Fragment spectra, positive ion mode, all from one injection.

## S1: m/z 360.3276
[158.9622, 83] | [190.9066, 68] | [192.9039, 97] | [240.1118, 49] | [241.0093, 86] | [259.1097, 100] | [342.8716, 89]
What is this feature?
Tentative composition C22H43NNaO+. Another ion of the same compound would help confirm this. tR 8.4 min.

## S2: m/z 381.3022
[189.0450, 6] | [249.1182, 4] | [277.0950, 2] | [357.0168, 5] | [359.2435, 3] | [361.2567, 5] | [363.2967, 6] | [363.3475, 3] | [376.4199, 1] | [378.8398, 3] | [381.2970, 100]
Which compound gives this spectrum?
Tentative composition C21H42NaO4+. Another ion of the same compound would help confirm this. tR 7.8 min.

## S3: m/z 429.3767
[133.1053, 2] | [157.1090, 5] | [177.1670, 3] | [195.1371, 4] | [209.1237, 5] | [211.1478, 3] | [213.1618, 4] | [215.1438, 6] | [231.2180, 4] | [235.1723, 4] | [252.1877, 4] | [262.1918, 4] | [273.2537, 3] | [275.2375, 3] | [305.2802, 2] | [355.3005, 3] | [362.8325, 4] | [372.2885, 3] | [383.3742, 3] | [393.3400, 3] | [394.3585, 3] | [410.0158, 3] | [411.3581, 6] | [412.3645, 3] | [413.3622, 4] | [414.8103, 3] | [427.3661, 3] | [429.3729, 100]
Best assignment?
Tentative composition C29H49O2+. This scan alone may not settle the call. tR 8.6 min.

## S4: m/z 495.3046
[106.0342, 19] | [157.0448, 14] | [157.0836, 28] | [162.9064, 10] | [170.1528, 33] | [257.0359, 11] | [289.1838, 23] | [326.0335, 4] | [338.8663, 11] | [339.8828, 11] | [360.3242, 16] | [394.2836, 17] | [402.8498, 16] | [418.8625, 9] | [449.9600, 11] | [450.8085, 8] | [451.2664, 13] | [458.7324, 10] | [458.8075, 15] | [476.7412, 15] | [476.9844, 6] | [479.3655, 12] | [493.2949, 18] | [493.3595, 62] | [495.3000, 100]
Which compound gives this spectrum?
Tentative composition C29H45NaO3P+. Another ion of the same compound would help confirm this. Much of the strong signal is not assigned to this ion. tR 8.4 min.

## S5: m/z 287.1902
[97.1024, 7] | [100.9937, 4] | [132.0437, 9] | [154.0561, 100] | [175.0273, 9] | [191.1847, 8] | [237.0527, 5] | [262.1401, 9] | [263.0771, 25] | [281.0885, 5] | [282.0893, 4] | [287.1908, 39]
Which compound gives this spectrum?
By mass alone: 97.1024 C7H13+. Tentative formulas, best first: C13H27N4OS+ (score 0.08, explains 47%). tR 7.9 min.

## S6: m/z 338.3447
[83.0870, 2] C6H11+ | [95.0854, 2] C7H11+ | [97.0673, 3] | [97.1018, 4] C7H13+ | [100.0740, 2] C5H10NO+ | [107.0848, 1] C8H11+ | [111.1182, 4] C8H15+ | [114.0924, 3] C6H12NO+ | [125.1356, 2] | [128.1094, 5] | [135.1219, 2] | [152.1539, 1] | [163.1510, 1] | [167.1414, 2] C11H19O+ | [169.1606, 1] C11H21O+ | [177.1605, 2] | [179.1765, 1] | [185.1695, 1] | [199.2076, 2] C13H27O+ | [221.2276, 1] C16H29+ | [237.2189, 3] C16H29O+ | [268.2648, 3] C17H34NO+ (loss of C5H10) | [282.2826, 3] C18H36NO+ (loss of C4H8) | [303.3065, 8] C22H39+ (loss of H2O + NH3) | [304.3242, 1] | [321.3163, 15] C22H41O+ (loss of NH3) | [322.3185, 3] | [338.3413, 100] C22H44NO+ (precursor)
Which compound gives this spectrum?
Likely the lipid FA 22:1 amide (C22H43NO, [M+H]+). tR 8.4 min.

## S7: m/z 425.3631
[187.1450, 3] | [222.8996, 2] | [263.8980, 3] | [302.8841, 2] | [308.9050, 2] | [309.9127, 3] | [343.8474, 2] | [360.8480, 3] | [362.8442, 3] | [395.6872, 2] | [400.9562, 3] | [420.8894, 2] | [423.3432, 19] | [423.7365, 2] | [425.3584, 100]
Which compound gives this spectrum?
Tentative composition C24H50NaO4+. Another ion of the same compound would help confirm this. tR 8.6 min.

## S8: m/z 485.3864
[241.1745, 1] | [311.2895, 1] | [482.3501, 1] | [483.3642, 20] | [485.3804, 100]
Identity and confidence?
Tentative composition C26H54NaO6+. Another ion of the same compound would help confirm this. tR 8.0 min.

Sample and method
Species: Homo sapiens
Acquired on: maXis
Study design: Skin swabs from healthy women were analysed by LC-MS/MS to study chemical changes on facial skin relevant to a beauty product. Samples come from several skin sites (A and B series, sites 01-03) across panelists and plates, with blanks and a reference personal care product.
Extract: ethanol-water 1:1
Material: facial skin swab
Clinical group: healthy
Method: C18 reverse phase, ESI positive, maXis
Title: Shiseido skin samples
Accession: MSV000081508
